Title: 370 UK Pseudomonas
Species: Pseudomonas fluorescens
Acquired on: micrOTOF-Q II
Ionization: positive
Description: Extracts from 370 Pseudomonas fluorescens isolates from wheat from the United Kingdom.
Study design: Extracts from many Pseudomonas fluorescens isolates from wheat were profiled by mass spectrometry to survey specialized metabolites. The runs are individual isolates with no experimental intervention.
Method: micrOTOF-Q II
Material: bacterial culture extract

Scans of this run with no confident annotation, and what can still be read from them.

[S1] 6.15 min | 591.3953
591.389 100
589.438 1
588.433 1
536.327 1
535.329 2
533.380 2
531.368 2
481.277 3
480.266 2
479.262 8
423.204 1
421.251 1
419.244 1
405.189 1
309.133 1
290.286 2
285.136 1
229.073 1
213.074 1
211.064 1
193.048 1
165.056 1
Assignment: Neutral losses: C4H8 to 535.329, C2H4O2 to 531.368. No confident formula. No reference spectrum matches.

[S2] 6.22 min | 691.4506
691.442 100 C37H64NaO10+ precursor
689.479 7
688.475 10
632.425 4
631.419 8
580.324 1
579.316 3 C29H48NaO10+ (loss of C8H16)
576.353 2
550.489 3
549.486 6
520.300 2
519.296 6 C27H44NaO8+ (loss of C10H20O2)
459.271 2 C25H40NaO6+
407.169 2 C19H28NaO8+
325.168 3 C17H25O6+
269.104 4 C13H17O6+
252.099 2
251.094 15 C13H15O5+
233.082 3 C13H13O4+
223.097 2 C12H15O4+
206.091 1
205.087 6 C12H13O3+
Assignment: Tentative composition C37H64NaO10+. Estimated probability 0.58.

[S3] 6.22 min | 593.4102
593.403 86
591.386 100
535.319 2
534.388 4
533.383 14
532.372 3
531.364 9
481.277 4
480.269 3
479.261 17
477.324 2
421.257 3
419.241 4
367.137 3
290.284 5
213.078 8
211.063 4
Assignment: Tentative composition C32H58NaO8+. This scan alone may not settle the call.

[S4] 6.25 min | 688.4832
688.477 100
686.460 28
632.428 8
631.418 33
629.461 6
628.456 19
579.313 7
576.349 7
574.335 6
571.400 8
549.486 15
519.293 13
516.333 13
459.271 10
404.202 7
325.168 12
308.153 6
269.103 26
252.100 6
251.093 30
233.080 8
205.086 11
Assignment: Neutral losses: C2H4O2 to 628.456. Formula candidates: C40H66NO8+, score 0.13. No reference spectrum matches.

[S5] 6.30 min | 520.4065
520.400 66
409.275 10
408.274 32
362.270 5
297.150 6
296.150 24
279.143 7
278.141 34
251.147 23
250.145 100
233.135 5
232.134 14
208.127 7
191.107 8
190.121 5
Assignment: Formula candidates: C28H58NO5S+, score 0.10. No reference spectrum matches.

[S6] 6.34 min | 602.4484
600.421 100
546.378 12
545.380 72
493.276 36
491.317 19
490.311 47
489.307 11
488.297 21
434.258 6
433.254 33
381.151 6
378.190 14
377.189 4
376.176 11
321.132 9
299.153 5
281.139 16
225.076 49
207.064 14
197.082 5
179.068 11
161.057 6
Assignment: Formula candidates: C36H60NO6+, score 0.10. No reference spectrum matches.

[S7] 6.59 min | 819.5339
819.523 100 C44H76NaO12+ precursor
817.565 31
816.558 50
815.561 3
760.507 8
759.501 13 C42H72NaO10+ (loss of C2H4O2)
757.541 5
756.537 8
700.486 4
699.483 7
647.376 6 C34H56NaO10+ (loss of C10H20O2)
645.415 3
644.415 6
587.352 5 C32H52NaO8+
324.121 3
323.113 17
305.103 11
293.173 4
287.093 9 C16H15O5+
277.108 8 C15H17O5+
261.111 3
259.099 12 C15H15O4+
Assignment: Ion C44H76NaO12+, likely [M+Na]+ of C44H76O12; structure open. Estimated probability 0.76.

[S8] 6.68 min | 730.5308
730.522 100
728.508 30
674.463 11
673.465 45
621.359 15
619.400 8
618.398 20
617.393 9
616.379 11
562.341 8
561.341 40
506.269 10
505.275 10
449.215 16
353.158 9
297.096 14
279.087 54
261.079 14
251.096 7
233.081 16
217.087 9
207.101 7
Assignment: Neutral losses: C4H8 to 674.463. Formula candidates: C43H72NO8+, score 0.31. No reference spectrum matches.

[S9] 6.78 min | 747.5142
745.537 56
744.531 100
688.479 19
687.473 46 C39H68NaO8+ (loss of C2H4O2)
685.513 9
684.512 17
635.373 17 C33H56NaO10+ (loss of C8H16)
576.355 15
575.351 41 C31H52NaO8+ (loss of C10H20O2)
573.394 8
572.387 16
515.333 12 C29H48NaO6+
463.226 22 C23H36NaO8+
460.265 10
403.206 11
308.151 7
269.101 38
252.094 11
251.091 74
233.080 16
223.095 10
205.085 21
Assignment: Tentative composition C41H72NaO10+. Estimated probability 0.63.

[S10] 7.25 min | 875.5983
875.588 100 C48H84NaO12+ precursor
873.625 31
872.621 39
871.606 3
816.574 5
815.563 10 C46H80NaO10+ (loss of C2H4O2)
812.601 6
755.545 3
703.444 4 C38H64NaO10+ (loss of C10H20O2)
700.477 4
644.427 2
643.418 5 C36H60NaO8+
420.205 3
362.163 4
324.115 5
323.115 27 C16H19O7+
316.153 2
305.105 14
287.093 8 C16H15O5+
277.110 8 C15H17O5+
259.097 8 C15H15O4+
241.091 4 C8H17O8+
Assignment: Tentative composition C48H84NaO12+. Estimated probability 0.57.

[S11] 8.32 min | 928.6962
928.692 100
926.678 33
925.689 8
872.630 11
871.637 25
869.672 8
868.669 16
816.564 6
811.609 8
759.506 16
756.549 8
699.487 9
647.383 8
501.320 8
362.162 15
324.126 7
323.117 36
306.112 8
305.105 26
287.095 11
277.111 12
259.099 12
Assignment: Neutral losses: C4H8 to 872.630, C2H4O2 to 868.669. No confident formula. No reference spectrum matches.

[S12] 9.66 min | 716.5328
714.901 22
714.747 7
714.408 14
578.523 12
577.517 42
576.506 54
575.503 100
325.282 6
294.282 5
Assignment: Formula candidates: C39H74NO10+, score 0.20. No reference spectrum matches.
